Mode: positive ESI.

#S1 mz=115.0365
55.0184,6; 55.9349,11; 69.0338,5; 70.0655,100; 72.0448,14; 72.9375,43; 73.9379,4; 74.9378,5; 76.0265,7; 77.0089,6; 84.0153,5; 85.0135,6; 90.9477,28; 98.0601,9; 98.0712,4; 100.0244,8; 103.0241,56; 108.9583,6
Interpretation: Not annotated. Observed at 20 s.

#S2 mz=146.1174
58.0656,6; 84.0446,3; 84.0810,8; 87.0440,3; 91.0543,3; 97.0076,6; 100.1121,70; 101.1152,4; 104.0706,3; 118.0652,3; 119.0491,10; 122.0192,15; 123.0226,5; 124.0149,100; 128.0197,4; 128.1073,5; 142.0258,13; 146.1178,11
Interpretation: Composition C7H16NO2+; not identified further. Some main peaks are unassigned, so the spectrum may be mixed. Observed at 25 s.

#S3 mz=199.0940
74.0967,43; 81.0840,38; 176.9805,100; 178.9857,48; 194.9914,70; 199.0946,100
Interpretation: Ion formula probably C8H16NaO4+. Observed at 145 s.

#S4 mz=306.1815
66.8896,5; 138.0916,14 (C8H12NO+ (C8H12N2O2 lost)); 149.0713,12 (C8H9N2O+ (C8H15NO2 lost)); 167.0810,37 (C8H11N2O2+ (C8H13NO lost)); 183.1984,6; 232.1198,8 (C13H16N2O2+•); 261.1239,7 (C14H17N2O3+ (C2H7N lost)); 261.1585,8; 271.1458,8; 289.1569,33; 306.1808,100 (C16H24N3O3+ (precursor))
Interpretation: Ion formula probably C16H24N3O3+. Observed at 171 s.

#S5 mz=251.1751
128.1187,2; 188.1443,4 (C13H18N+ (CH5NO2 lost)); 191.1068,3 (C12H15O2+ (C2H8N2 lost)); 193.0844,5; 205.1704,20 (C13H21N2+ (CH2O2 lost)); 206.1727,2; 211.0282,2; 233.1658,11 (C14H21N2O+ (H2O lost)); 251.1762,100 (C14H23N2O2+ (precursor))
Interpretation: Ion formula probably C14H23N2O2+. Observed at 175 s.

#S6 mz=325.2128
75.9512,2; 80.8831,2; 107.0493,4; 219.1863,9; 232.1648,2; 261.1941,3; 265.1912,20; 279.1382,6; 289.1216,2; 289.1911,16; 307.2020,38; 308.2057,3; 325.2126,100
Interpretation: Ranked ion formulas (unconfirmed): C17H29N2O4+, score 0.85. If right, neutral C17H28N2O4, [M+H]+. Under C17H29N2O4+: fragment formulas: 307.2020 C17H27N2O3+, 289.1911 C17H25N2O2+, 265.1912 C15H25N2O2+, 219.1863 C14H23N2+, 107.0493 C7H7O+. Mass differences fit H2O to 307.2020, 2 H2O to 289.1911, C2H4O2 to 265.1912. Observed at 198 s.

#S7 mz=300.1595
59.9247,4; 95.8601,6; 107.0490,18 (C7H7O+ (C11H15NO2 lost)); 109.8640,5; 121.0649,100 (C8H9O+ (C10H13NO2 lost)); 152.1072,54 (C9H14NO+ (C9H8O2 lost)); 180.1028,5 (C10H14NO2+ (C8H8O lost)); 236.1261,6; 300.1601,44 (C18H22NO3+ (precursor))
Interpretation: C18H22NO3+; most likely C18H21NO3 as [M+H]+. No structure assigned. Observed at 224 s.

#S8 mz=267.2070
68.9932,5; 195.2205,6; 235.1802,28 (C14H23N2O+ (CH4O lost)); 239.7828,6; 249.1968,16 (C15H25N2O+ (H2O lost)); 267.2068,100 (C15H27N2O2+ (precursor))
Interpretation: C15H27N2O2+; most likely C15H26N2O2 as [M+H]+. No structure assigned. Observed at 232 s.

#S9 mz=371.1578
61.0772,4; 105.0838,5; 110.9107,4; 152.0336,4 (C7H6NO3+); 326.9809,5; 339.1316,100 (C17H20N2NaO4+ (CH4O lost)); 340.1346,11; 371.1578,10 (C18H24N2NaO5+ (precursor))
Interpretation: Ion formula probably C18H24N2NaO5+. Observed at 247 s.

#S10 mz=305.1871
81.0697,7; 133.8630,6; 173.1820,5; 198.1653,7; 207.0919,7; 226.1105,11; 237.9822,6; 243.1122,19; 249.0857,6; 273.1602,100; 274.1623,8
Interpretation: Mass differences fit CH4O to 273.1602. Small ions: 81.0697 C6H9+. Observed at 254 s.

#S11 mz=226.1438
55.0548,15 (C4H7+ (C8H13NO3 lost)); 67.0547,15 (C5H7+ (C7H13NO3 lost)); 69.0703,19 (C5H9+ (C7H11NO3 lost)); 81.0701,32 (C6H9+ (C6H11NO3 lost)); 83.0856,34 (C6H11+ (C6H9NO3 lost)); 90.9767,41; 95.0856,27 (C7H11+ (C5H9NO3 lost)); 97.1012,18 (C7H13+ (C5H7NO3 lost)); 107.0856,24 (C8H11+ (C4H9NO3 lost)); 121.1012,23 (C9H13+ (C3H7NO3 lost)); 136.0761,31 (C8H10NO+ (C4H10O2 lost)); 138.1278,15 (C9H16N+ (C3H4O3 lost)); 163.1484,42; 168.1018,16 (C9H14NO2+ (C3H6O lost)); 180.1750,95; 181.1584,17; 194.1182,39 (C11H16NO2+ (CH4O lost)); 226.1445,100 (C12H20NO3+ (precursor))
Interpretation: Ion formula probably C12H20NO3+. The call may need more than this one scan. Observed at 258 s.

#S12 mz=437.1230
153.0183,22 (C7H5O4+); 177.0537,7; 179.1418,6; 224.9187,7; 251.0911,6 (C13H15O5+ (C11H6O3 lost)); 265.9237,6; 273.0738,6; 312.0618,8; 333.1119,8 (C21H17O4+ (C3H4O4 lost)); 419.1139,41 (C24H19O7+ (H2O lost)); 437.1234,100 (C24H21O8+ (precursor))
Interpretation: Ion formula probably C24H21O8+. Observed at 258 s.

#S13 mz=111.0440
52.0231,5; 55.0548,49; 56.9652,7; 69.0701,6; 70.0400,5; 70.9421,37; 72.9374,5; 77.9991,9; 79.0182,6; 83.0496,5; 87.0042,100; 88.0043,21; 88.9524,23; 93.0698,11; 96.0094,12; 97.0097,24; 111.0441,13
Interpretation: C6H7O2+; most likely C6H6O2 as [M+H]+. No structure assigned. Observed at 274 s.

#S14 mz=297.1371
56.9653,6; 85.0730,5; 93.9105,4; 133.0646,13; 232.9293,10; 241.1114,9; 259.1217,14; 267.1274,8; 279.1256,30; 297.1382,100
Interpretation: Ranked ion formulas (unconfirmed): C15H22ClN2O2+, score 0.12. Mass differences fit H2O to 279.1256, CH2O to 267.1274. Small ions: 133.0646 C9H9O+. Observed at 305 s.

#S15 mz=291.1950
67.0547,10 (C5H7+); 69.0704,6 (C5H9+); 81.0700,30 (C6H9+); 93.0701,7 (C7H9+ (C11H18O3 lost)); 95.0860,13 (C7H11+ (C11H16O3 lost)); 109.0647,8 (C7H9O+ (C11H18O2 lost)); 109.1012,16 (C8H13+ (C10H14O3 lost)); 110.1054,8; 111.0231,6; 111.0443,12 (C6H7O2+ (C12H20O lost)); 135.1173,13 (C10H15+ (C8H12O3 lost)); 137.0598,100 (C8H9O2+ (C10H18O lost)); 137.1314,8; 149.1321,11 (C11H17+ (C7H10O3 lost)); 156.1777,6; 209.1906,35 (C14H25O+ (C4H2O2 lost)); 291.1936,19 (C18H27O3+ (precursor))
Interpretation: Ion formula probably C18H27O3+. Observed at 366 s.

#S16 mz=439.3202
57.0706,9 (C4H9+); 71.0859,10 (C5H11+); 85.0220,5; 89.0598,17; 133.0863,7; 163.0736,6; 194.8190,5; 217.1586,8 (C15H21O+); 245.8979,6; 439.3197,100 (C29H43O3+ (precursor))
Interpretation: Ion formula probably C29H43O3+. A better scan would help confirm this. Observed at 417 s.

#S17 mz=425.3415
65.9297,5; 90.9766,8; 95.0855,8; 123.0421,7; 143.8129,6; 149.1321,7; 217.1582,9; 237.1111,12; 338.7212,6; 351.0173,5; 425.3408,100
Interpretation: Ion formula probably C29H45O2+. Observed at 464 s.

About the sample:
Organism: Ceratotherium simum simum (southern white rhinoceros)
Mass spectrometer: Q Exactive
Preparation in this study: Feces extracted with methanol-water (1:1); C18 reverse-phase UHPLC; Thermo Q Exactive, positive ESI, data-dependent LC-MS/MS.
Extract: methanol-water (1:1)
Health: healthy
Sex: male
Material: feces
Method: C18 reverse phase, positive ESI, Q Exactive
Study: SD Zoo - Rhino fecal samples 2019
MassIVE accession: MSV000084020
